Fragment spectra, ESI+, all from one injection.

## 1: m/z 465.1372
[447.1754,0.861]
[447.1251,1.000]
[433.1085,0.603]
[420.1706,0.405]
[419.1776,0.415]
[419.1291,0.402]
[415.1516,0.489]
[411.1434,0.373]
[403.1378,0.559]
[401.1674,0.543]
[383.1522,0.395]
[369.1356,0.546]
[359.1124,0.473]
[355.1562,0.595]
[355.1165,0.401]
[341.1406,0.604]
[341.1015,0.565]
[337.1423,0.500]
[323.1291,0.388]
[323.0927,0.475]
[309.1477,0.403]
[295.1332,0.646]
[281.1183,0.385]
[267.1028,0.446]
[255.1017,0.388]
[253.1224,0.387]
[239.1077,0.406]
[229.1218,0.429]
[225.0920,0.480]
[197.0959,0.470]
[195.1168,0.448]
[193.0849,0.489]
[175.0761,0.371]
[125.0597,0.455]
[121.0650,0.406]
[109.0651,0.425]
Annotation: Tentative composition C20H26NaO11+. Another ion of the same compound would help confirm this. It comes off at 265 s.

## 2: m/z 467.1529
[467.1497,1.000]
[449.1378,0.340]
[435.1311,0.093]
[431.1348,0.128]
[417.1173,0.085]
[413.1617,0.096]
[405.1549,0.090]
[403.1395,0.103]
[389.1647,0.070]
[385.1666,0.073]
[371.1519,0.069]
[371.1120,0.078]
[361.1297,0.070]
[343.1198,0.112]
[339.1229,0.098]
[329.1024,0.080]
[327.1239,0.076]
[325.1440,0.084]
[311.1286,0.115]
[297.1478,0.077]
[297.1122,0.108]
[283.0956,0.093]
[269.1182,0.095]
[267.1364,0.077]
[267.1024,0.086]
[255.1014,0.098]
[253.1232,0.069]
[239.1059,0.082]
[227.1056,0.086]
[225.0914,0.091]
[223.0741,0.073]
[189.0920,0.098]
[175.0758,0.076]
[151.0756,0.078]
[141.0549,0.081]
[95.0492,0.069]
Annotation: Small ions: 151.0756 C9H11O2+, 141.0549 C7H9O3+, 95.0492 C6H7O+. It comes off at 281 s.

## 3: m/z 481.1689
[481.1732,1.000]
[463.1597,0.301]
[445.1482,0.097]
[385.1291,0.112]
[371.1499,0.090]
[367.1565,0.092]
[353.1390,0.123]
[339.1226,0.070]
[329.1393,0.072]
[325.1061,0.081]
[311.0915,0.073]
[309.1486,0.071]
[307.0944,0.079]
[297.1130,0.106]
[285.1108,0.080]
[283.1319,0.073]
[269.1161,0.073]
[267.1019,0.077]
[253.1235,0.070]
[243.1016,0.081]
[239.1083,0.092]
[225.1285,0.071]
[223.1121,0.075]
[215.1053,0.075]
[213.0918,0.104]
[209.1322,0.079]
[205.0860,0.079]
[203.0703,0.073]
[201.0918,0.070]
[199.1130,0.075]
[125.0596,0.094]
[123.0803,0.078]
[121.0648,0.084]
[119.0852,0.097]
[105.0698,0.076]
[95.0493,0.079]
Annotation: Tentative formulas, best first: C22H26N4NaO7+ (90% of fragment height). Precursor loses H2O to 463.1597, 2 H2O to 445.1482. Small ions: 125.0596 C7H9O2+, 121.0648 C8H9O+, 119.0852 C9H11+. It comes off at 306 s.

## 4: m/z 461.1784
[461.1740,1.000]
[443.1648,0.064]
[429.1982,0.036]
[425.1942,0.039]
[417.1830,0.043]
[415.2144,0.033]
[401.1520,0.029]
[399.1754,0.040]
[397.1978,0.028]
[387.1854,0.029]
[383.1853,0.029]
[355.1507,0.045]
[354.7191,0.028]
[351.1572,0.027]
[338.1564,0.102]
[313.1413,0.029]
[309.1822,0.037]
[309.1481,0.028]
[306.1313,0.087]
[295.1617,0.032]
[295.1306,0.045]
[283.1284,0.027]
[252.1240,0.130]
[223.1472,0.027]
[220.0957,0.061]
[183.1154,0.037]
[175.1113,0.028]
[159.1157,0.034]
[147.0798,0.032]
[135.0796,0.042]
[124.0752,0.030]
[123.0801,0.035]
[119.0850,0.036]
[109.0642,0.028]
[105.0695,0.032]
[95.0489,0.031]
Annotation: Small ions: 123.0801 C8H11O+, 119.0850 C9H11+, 105.0695 C8H9+. It comes off at 412 s.

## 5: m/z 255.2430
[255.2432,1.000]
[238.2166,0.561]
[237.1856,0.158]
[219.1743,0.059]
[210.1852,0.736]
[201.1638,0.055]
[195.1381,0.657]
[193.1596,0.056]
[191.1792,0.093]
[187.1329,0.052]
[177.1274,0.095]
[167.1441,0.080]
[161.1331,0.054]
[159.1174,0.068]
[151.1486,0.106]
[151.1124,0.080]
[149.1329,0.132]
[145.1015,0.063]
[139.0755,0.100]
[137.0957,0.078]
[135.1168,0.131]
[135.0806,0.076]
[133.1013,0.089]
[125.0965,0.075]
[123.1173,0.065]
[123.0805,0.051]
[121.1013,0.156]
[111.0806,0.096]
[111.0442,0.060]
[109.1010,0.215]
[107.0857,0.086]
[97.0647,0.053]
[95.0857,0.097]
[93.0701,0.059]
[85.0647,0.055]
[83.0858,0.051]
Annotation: Tentative composition C15H31N2O+. (p = 0.63). It comes off at 565 s.

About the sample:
Source given for the study: environmental samples
Instrument: Q Exactive
Sample metadata: method: C18 reverse phase, Q Exactive, positive ESI; extract: solid phase extraction (PPL), methanol; material: dissolved organic matter from seawater (PPL extract); setting: Station M
Data set: Lab ETNP 2017 and 2018
